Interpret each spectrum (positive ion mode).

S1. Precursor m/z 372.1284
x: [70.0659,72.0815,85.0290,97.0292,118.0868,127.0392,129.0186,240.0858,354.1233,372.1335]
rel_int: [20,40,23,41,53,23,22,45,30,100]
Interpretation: Candidate ion formulas, none certain: C16H22NO9+ 0.83. If C16H22NO9+: fragment formulas: 129.0186 C5H5O4+, 127.0392 C6H7O3+, 97.0292 C5H5O2+, 85.0290 C4H5O2+. Observed at 130 s.

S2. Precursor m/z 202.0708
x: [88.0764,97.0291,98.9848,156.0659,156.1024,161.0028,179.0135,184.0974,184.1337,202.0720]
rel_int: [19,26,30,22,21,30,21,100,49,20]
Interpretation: Ion formula probably C8H12NO5+. This spectrum alone may not be enough to confirm it. Observed at 130 s.

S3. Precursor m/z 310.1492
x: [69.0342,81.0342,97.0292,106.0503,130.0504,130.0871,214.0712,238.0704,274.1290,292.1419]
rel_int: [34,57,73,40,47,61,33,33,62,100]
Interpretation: Likely formula C12H23NO8 ([M+H]+, ion C12H24NO8+). Estimated probability 0.95. Observed at 131 s.
Annotated peaks: 274.1290 C12H20NO6+ loss of 2 H2O | 214.0712 C9H12NO5+ loss of C3H12O3 | 130.0871 C6H12NO2+ | 130.0504 C5H8NO3+ | 106.0503 C3H8NO3+ | 97.0292 C5H5O2+ | 81.0342 C5H5O+ | 69.0342 C4H5O+

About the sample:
Source given for the study: cereal vinegar sediment (food)
Acquired on: Q Exactive HF-X
Study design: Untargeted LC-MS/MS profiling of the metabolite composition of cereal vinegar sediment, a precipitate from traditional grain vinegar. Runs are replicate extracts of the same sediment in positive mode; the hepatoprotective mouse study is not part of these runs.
Extract: 80% methanol
Method: positive mode, HSS T3, Q Exactive HF-X
Material: cereal vinegar sediment
Dataset: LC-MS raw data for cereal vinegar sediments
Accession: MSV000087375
